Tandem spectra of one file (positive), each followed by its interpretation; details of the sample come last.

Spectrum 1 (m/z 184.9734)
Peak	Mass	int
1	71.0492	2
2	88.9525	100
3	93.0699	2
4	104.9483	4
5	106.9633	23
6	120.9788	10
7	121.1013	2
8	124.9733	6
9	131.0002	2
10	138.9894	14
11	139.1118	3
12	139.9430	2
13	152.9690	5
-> Reads as inorganic or metal-containing ion. (p = 0.80). tR 12.6 min.

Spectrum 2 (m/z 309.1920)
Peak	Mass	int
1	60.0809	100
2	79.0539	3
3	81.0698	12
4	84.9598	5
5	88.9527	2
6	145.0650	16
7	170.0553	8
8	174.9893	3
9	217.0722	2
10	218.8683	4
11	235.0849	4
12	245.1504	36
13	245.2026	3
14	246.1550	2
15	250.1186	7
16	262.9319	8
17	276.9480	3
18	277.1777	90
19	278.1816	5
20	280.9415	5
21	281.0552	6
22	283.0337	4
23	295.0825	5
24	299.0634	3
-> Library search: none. No formula scored well. tR 12.6 min.

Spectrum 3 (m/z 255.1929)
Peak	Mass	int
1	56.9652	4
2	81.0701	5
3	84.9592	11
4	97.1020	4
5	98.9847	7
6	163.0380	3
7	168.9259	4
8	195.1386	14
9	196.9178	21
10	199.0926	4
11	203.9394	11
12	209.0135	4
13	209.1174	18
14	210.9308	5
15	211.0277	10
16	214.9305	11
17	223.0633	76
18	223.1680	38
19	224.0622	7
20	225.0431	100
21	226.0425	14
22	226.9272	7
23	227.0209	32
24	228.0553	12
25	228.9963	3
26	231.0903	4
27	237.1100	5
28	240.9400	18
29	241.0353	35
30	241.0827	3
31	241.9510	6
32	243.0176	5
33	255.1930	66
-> Reads as magnesium adduct ion (MgC15H28Na+). (p = 0.95). tR 12.6 min.

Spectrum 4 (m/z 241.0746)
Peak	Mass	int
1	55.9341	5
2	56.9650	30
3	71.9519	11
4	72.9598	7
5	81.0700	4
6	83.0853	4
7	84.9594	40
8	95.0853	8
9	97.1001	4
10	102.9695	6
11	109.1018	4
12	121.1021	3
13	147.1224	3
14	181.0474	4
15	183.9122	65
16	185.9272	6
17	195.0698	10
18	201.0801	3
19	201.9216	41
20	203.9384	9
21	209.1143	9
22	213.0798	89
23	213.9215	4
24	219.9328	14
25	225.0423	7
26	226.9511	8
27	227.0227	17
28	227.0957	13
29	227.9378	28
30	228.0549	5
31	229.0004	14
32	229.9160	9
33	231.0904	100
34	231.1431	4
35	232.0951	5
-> Reads as calcium adduct ion (CaC10H17O4+). (p = 0.54). tR 12.6 min.

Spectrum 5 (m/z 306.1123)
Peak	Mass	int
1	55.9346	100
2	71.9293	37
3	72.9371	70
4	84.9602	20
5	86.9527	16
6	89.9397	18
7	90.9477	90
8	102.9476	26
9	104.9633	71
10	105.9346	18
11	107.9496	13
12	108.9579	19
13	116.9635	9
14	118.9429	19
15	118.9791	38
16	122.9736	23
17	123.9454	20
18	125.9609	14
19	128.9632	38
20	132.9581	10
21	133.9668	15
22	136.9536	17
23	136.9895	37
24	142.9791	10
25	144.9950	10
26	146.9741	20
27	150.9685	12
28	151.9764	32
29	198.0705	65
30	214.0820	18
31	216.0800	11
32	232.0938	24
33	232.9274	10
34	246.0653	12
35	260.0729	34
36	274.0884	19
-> Reads as iron adduct ion (FeC12H26O5+). (p = 0.76). tR 12.6 min.

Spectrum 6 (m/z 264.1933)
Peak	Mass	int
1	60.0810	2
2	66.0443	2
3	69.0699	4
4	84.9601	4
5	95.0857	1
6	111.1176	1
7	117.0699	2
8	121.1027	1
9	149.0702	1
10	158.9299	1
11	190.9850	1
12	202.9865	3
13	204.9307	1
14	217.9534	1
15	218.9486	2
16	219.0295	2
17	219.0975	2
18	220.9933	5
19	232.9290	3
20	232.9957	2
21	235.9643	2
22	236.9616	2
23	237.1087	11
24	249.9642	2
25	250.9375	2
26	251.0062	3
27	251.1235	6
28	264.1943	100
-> The ion is C14H27NNaO2+. Another ion of the same compound would help confirm this. tR 12.6 min.

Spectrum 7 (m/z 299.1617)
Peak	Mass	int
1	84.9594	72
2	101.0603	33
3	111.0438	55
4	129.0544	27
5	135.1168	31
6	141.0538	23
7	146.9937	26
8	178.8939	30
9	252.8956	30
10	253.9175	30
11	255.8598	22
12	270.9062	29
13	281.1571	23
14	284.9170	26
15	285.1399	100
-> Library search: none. No formula scored well. tR 12.6 min.

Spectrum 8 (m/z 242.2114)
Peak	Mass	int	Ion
1	55.0543	17	C4H7+
2	67.0543	30	C5H7+
3	69.0699	32	C5H9+
4	81.0699	47	C6H9+
5	83.0857	47	C6H11+
6	93.0700	11	C7H9+
7	95.0856	96	C7H11+
8	97.1012	65	C7H13+
9	107.0857	15	C8H11+
10	109.1013	61	C8H13+
11	111.0804	11	C7H11O+
12	111.1167	21	C8H15+
13	119.0851	12	C9H11+
14	121.1008	17	C9H13+
15	123.1169	36	C9H15+
16	125.0962	17	C8H13O+
17	133.1016	30	C10H13+
18	137.0962	14
19	147.1168	18	C11H15+ loss of C3H13NO2
20	151.1109	15
21	165.1632	17	C12H21+ loss of C2H7NO2
22	183.9123	100
23	189.1637	90	C14H21+ loss of 2 H2O + NH3
24	196.9199	14
25	201.9224	57
26	203.9386	17
27	207.1741	60	C14H23O+ loss of H2O + NH3
28	210.9381	11
29	219.9328	18
30	225.1853	17	C14H25O2+ loss of NH3
31	227.9383	42
32	228.0548	12
33	229.0497	17
34	229.9178	15
35	232.0941	11
36	242.2095	34	precursor
-> The ion is C14H28NO2+. (p = 1.00). tR 12.6 min.

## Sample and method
Organism: Mus musculus
MS platform: Q Exactive HF
Material: pancreatic islets
Project: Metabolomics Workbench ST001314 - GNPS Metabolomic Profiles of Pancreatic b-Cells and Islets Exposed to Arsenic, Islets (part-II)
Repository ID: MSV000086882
